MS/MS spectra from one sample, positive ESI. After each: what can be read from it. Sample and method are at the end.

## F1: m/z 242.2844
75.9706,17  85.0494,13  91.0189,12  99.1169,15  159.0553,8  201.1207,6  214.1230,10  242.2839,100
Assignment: The ion is C16H36N+. It comes off at 8.6 min.

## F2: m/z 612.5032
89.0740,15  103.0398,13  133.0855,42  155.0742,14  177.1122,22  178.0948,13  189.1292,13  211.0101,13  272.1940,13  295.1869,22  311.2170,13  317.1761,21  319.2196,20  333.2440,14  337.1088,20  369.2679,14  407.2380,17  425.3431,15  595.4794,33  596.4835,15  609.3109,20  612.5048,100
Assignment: Best ion formula, uncertain: C32H70NO9+. A better scan would help confirm this. It comes off at 8.1 min.

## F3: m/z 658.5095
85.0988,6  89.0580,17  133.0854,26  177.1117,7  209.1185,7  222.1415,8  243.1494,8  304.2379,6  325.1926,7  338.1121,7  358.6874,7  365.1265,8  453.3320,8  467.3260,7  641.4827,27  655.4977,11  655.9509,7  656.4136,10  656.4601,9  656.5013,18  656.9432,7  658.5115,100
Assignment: Best ion formula, uncertain: C33H72NO11+. It comes off at 7.2 min.

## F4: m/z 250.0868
104.0492,3  105.0325,22 [C7H5O+]  106.0340,3  121.0270,5 [C7H5O2+]  129.0330,4  139.0377,13  157.0271,5  175.0415,4  176.0634,6  177.0695,8 [C14H9+ (C2H3NO2 lost)]  178.0763,4  179.0840,3  203.0720,17 [C15H9N+•]  204.0796,41 [C15H10N+ (CH2O2 lost)]  205.0831,12  206.0927,4  207.0811,3  232.0761,100 [C16H10NO+ (H2O lost)]  233.0792,22  250.0870,54 [C16H12NO2+ (precursor)]
Assignment: Tentatively 2-Cyano-3,3-diphenylacrylic acid, N#CC(C(=O)O)=C(c1ccccc1)c1ccccc1 (C16H11NO2, [M+H]+). It comes off at 7.4 min.
Structure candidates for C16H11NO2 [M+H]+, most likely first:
- 0.64 2-Cyano-3,3-diphenylacrylic acid, N#CC(C(=O)O)=C(c1ccccc1)c1ccccc1
- 0.36 none of these

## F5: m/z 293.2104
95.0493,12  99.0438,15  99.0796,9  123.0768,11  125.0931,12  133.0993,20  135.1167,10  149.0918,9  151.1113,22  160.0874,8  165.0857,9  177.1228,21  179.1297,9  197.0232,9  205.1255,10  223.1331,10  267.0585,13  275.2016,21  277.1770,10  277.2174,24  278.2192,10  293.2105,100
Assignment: The ion is C18H29O3+. A better scan would help confirm this. It comes off at 5.7 min.

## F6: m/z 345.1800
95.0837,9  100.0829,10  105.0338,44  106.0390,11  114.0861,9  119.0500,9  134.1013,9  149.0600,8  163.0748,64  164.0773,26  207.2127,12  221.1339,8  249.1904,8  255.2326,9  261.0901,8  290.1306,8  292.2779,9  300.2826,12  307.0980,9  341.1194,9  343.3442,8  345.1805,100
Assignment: Best ion formula, uncertain: C15H31NaO5P+. This ion alone may not settle the call. It comes off at 5.9 min.

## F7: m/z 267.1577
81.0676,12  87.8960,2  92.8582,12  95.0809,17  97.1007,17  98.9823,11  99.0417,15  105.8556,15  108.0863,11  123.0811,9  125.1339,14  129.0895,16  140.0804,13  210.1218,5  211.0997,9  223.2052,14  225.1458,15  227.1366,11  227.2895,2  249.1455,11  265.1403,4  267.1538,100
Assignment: Neutral losses: H2O to 249.1455, C2H2O to 225.1458. Fragments with one fitting formula: 97.1007 C7H13+. It comes off at 8.2 min.

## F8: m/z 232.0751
79.9385,2  105.0332,10 [C7H5O+]  105.9290,2  106.0347,3  115.0286,2  122.0795,2  134.0299,2  153.0779,2  176.0624,4 [C14H8+•]  177.0682,14 [C14H9+ (C2HNO lost)]  178.0714,4  182.0612,2  193.1022,2  195.0800,5  202.0630,2  203.0722,10 [C15H9N+•]  204.0810,31 [C15H10N+ (CO lost)]  205.0821,4  220.0857,2  222.0865,3  227.2082,2  232.0751,100 [C16H10NO+ (precursor)]
Assignment: Best ion formula, uncertain: C16H10NO+. This ion alone may not settle the call. It comes off at 7.4 min.

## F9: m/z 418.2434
105.0289,7  123.0074,11  133.0847,5 [C6H13O3+]  141.0175,29 [C6H5O4+]  159.0279,43 [C6H7O5+]  169.0125,54 [C7H5O5+]  170.0161,13  187.0233,79 [C7H7O6+]  188.0276,8  197.0072,16 [C8H5O6+]  215.0191,45 [C8H7O7+]  216.0209,9  225.0758,8 [C11H13O5+]  243.0839,12 [C11H15O6+]  271.0818,100  272.0853,12  299.1487,18 [C15H23O6+]  327.1415,32  328.1550,7  345.1553,7  401.2169,51 [C20H33O8+ (NH3 lost)]  402.2209,12
Assignment: Ion C20H36NO8+, likely [M+NH4]+ of C20H32O8; structure open. Likely class: Carboxylic acids and derivatives. It comes off at 6.3 min.

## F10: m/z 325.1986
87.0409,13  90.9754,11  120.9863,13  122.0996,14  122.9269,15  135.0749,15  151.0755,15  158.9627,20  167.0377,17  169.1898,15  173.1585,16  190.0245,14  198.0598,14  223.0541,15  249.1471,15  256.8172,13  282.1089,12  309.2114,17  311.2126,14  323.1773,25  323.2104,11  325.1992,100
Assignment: Unknown. It comes off at 9.7 min.

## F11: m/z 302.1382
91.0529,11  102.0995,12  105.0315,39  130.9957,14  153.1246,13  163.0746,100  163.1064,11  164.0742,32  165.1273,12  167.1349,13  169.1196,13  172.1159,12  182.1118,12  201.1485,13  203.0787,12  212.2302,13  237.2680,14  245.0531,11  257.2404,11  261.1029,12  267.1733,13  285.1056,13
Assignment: Best ion formula, uncertain: C17H20NO4+. Much of the strong signal is not assigned to this ion. It comes off at 5.9 min.

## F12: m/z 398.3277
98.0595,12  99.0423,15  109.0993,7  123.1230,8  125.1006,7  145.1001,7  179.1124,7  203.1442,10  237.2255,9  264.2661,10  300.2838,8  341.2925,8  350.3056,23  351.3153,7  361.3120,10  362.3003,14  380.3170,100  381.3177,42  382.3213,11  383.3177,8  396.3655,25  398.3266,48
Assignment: Best ion formula, uncertain: C23H44NO4+. It comes off at 7.7 min.

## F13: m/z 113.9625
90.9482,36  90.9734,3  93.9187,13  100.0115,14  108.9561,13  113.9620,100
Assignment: Reads as inorganic or metal-containing ion. It comes off at 10.0 min.

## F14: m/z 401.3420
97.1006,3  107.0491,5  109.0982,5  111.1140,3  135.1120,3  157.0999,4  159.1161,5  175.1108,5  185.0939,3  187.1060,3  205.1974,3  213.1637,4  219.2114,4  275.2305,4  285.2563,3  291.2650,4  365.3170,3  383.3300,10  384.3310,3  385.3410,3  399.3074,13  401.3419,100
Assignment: The ion is C27H45O2+. It comes off at 8.2 min.

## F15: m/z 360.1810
105.0317,21  158.9612,3  163.0749,100 [C10H11O2+]  164.0782,10  226.9526,4
Assignment: Best ion formula, uncertain: C20H26NO5+. A better scan would help confirm this. It comes off at 9.9 min.

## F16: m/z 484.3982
89.0684,9  99.0415,13  113.0581,20  133.0986,27  144.0751,8  147.9446,9  151.1094,17  154.1595,9  166.1316,9  175.1086,29  177.1135,8  183.2111,9 [C13H27+]  193.1219,33 [C12H17O2+]  194.1244,10  210.1110,15 [C11H16NO3+]  211.1329,100 [C12H19O3+]  212.1339,13  213.1488,16 [C12H21O3+]  337.1093,8  340.2023,9  452.3766,11  469.3497,11
Assignment: Best ion formula, uncertain: C28H54NO5+. A better scan would help confirm this. It comes off at 8.5 min.

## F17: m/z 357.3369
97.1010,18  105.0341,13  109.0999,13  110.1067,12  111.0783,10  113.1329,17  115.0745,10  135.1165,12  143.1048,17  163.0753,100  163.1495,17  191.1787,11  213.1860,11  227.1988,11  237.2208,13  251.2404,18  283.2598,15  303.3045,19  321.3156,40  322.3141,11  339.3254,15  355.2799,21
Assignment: The ion is C22H45O3+. It comes off at 7.7 min.

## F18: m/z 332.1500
105.0327,11 [C7H5O+ benzoyl]  149.0596,100 [C9H9O2+ (*CCOC(=O)c1ccccc1)]  150.0619,16  315.1212,4
Assignment: Likely Diethylene glycol dibenzoate, O=C(OCCOCCOC(=O)c1ccccc1)c1ccccc1 (C18H18O5, [M+NH4]+). A better scan would help confirm this. It comes off at 9.8 min.
Structure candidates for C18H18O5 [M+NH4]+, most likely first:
- 0.73 Diethylene glycol dibenzoate, O=C(OCCOCCOC(=O)c1ccccc1)c1ccccc1
- 0.27 none of these

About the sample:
Organism: Homo sapiens
Instrument: maXis
Preparation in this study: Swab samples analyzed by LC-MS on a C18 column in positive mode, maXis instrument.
Method: C18 column, positive mode, maXis
Material: skin swab, eye
Dataset: Surferbiome London
Accession: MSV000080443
